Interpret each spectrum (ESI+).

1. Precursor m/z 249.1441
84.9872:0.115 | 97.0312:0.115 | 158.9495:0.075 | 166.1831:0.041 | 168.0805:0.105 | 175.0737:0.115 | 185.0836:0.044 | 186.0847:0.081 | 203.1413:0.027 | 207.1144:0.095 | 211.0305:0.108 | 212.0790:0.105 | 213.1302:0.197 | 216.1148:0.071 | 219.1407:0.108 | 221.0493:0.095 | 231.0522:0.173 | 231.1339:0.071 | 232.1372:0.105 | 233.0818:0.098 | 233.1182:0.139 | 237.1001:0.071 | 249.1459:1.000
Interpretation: Tentative composition C13H22NaO3+. This ion alone may not settle the call. Retention 204 s.

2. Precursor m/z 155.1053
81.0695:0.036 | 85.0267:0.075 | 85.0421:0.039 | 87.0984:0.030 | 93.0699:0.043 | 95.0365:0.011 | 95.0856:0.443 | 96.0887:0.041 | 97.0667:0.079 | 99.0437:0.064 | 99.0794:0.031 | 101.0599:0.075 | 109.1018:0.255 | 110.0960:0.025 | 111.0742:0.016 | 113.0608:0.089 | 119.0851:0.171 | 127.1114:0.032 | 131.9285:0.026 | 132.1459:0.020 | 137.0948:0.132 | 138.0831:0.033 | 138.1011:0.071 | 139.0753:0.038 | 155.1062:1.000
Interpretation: Likely formula C9H14O2 ([M+H]+, ion C9H15O2+). This scan alone may not settle the call. Retention 213 s.
Annotated peaks: 81.0695 = C6H9+ loss of C3H6O2; 85.0267 = C4H5O2+ loss of C5H10; 93.0699 = C7H9+ loss of C2H6O2; 95.0856 = C7H11+ loss of C2H4O2; 97.0667 = C6H9O+ loss of C3H6O; 99.0437 = C5H7O2+ loss of C4H8; 99.0794 = C6H11O+ loss of C3H4O; 101.0599 = C5H9O2+ loss of C4H6; 109.1018 = C8H13+ loss of CH2O2; 113.0608 = C6H9O2+ loss of C3H6; 119.0851 = C9H11+ loss of 2 H2O; 127.1114 = C8H15O+ loss of CO; 137.0948 = C9H13O+ loss of H2O; 139.0753 = C8H11O2+ loss of CH4; 155.1062 = C9H15O2+ precursor
Ranked candidates for C9H14O2 [M+H]+: 5-pent-1-enyloxolan-2-one, CCCC=CC1CCC(=O)O1, p=11%; 5-(3-methylbut-1-enyl)oxolan-2-one, CC(C)C=CC1CCC(=O)O1, p=3%; not listed, p=86%

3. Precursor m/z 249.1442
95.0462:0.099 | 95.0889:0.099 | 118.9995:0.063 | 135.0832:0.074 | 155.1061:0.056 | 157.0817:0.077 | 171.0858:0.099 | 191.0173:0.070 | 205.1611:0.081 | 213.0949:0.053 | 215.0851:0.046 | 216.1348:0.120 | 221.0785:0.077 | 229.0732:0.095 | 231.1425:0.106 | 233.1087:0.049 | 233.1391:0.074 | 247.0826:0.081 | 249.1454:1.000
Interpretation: The ion is C13H22NaO3+. This ion alone may not settle the call. Retention 213 s.

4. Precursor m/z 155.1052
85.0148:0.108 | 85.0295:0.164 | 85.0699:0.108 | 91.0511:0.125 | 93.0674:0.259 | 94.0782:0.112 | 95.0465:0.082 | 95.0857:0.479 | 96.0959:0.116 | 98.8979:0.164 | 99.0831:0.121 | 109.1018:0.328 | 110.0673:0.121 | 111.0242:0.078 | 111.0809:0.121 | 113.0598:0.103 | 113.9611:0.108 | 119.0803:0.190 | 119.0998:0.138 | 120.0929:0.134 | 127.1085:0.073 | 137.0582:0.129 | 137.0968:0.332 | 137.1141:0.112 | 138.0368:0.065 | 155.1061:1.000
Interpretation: The ion is C9H15O2+. Retention 225 s.

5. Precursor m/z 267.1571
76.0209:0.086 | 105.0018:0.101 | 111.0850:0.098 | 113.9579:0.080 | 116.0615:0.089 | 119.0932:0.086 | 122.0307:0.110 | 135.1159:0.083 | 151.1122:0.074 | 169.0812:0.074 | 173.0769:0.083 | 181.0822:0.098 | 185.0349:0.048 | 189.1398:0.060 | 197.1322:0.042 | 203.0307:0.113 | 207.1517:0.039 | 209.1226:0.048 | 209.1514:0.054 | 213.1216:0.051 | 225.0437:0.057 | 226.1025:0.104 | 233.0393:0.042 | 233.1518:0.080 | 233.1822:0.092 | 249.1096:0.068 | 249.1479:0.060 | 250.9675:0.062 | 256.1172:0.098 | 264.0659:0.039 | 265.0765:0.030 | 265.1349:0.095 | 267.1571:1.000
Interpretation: Tentative composition C15H23O4+. This scan alone may not settle the call. Retention 211 s.

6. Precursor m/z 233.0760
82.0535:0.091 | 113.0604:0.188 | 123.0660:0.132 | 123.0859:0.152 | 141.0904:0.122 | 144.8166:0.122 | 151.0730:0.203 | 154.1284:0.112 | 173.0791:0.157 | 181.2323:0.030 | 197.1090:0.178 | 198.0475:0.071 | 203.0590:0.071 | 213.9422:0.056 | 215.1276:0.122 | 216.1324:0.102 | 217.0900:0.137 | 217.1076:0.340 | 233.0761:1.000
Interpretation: Tentative composition C11H14NaO4+. This ion alone may not settle the call. Retention 211 s.

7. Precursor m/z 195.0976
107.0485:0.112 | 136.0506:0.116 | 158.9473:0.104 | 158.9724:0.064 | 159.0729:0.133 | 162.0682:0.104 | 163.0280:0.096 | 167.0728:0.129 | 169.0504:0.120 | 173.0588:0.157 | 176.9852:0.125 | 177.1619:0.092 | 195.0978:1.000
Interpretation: Tentative composition C9H16NaO3+. This scan alone may not settle the call. Retention 226 s.

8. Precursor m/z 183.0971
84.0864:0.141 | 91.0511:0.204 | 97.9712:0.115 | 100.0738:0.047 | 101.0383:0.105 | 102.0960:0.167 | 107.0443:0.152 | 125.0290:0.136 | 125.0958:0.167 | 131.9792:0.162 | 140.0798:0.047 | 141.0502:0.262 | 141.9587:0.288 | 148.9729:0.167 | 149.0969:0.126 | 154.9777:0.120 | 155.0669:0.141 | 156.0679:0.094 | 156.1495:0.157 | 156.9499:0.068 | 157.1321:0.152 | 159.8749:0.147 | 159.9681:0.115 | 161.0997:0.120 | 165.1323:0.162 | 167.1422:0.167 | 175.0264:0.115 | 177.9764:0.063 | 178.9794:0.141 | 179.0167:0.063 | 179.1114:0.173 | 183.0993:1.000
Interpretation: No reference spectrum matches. Formula: undetermined. Losses from the precursor: C2H4 to 155.0669, C3H6 to 141.0502. Retention 201 s.

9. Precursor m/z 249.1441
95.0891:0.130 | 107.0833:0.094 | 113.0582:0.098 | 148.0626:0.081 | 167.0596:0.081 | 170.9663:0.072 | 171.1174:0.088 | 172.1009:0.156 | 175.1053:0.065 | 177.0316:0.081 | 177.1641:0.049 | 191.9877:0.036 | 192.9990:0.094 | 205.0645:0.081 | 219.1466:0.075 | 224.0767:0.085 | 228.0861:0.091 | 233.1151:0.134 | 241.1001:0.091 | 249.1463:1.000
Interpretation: Tentative composition C13H22NaO3+. This ion alone may not settle the call. Retention 205 s.

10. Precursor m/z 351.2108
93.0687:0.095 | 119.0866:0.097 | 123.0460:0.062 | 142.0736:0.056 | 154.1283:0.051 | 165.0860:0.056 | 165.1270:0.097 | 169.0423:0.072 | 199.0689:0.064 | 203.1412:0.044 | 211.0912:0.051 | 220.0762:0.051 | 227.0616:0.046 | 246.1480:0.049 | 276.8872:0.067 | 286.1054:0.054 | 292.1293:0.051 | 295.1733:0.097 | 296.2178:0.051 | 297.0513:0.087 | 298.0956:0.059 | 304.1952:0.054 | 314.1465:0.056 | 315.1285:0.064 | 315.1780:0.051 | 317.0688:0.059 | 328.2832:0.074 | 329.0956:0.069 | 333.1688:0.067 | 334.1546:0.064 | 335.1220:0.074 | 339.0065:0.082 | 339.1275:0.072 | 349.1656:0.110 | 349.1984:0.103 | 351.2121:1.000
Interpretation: Tentative composition C18H32NaO5+. This ion alone may not settle the call. Retention 222 s.

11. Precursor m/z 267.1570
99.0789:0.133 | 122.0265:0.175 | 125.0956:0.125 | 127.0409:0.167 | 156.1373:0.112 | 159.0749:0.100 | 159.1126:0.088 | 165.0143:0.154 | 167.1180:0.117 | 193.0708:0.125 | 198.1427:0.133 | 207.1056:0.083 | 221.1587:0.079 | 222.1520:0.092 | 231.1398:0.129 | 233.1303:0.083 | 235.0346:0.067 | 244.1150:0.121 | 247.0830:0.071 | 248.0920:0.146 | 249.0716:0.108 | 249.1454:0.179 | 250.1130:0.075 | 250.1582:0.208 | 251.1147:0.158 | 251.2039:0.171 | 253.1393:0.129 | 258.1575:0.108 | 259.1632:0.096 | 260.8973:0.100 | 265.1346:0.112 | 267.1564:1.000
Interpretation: The ion is C15H23O4+. This scan alone may not settle the call. Retention 212 s.

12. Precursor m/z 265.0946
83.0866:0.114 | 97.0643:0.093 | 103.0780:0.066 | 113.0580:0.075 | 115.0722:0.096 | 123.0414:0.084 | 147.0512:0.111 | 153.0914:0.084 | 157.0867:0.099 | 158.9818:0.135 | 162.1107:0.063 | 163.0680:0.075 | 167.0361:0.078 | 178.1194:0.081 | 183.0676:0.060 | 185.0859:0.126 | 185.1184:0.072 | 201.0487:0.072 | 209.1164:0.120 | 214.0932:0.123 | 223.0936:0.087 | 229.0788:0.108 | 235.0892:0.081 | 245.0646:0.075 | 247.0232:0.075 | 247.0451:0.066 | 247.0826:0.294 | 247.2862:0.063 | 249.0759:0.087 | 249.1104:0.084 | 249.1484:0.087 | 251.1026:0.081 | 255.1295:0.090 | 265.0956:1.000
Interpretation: Tentative composition C16H13N2O2+. This scan alone may not settle the call. Retention 214 s.

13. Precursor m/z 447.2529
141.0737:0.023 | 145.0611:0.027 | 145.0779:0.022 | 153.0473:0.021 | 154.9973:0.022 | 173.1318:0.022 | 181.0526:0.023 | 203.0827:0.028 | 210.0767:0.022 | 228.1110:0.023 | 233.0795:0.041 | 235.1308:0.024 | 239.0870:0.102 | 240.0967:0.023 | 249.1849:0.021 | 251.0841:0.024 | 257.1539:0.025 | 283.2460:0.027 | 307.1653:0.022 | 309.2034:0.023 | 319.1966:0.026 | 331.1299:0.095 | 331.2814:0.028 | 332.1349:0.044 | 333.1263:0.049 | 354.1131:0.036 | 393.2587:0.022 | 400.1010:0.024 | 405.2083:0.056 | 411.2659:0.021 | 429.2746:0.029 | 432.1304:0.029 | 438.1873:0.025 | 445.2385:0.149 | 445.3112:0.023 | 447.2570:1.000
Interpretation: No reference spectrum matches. Formula: undetermined. Losses from the precursor: C3H6 to 405.2083. Retention 216 s.

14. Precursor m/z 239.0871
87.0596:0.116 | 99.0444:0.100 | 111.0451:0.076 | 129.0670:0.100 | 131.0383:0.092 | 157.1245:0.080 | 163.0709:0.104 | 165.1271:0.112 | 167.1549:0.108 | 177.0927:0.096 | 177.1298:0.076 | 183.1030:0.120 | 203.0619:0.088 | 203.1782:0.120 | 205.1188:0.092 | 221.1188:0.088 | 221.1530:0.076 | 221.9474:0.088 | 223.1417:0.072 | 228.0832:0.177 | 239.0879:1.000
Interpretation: Tentative composition C10H16NaO5+. This ion alone may not settle the call. Retention 211 s.

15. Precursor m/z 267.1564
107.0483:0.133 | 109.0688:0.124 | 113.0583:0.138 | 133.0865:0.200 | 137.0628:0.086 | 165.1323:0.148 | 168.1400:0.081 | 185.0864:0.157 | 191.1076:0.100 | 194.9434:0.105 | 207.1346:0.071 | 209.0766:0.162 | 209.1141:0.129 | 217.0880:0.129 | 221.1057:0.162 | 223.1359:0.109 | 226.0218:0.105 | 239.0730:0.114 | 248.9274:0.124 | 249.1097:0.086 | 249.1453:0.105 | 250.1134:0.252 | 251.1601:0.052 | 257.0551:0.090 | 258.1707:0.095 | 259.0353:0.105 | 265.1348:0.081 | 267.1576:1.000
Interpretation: Tentative composition C15H23O4+. This scan alone may not settle the call. Retention 207 s.

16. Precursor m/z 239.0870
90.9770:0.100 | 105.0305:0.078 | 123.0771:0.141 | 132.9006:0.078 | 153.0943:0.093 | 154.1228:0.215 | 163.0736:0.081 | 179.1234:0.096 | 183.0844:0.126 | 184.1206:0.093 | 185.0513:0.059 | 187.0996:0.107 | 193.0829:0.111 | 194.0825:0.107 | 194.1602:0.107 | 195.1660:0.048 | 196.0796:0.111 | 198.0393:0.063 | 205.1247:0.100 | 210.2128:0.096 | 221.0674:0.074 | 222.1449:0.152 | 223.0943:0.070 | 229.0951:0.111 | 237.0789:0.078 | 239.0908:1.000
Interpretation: Tentative composition C10H16NaO5+. This ion alone may not settle the call. Retention 209 s.

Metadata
Sample origin: Homo sapiens
Acquired on: maXis
Sample: time: Week 4; clinical group: healthy; method: reverse phase C18, positive ESI, Maxis Impact II; material: skin swab, armpit
Data set: Lululemon clothes study
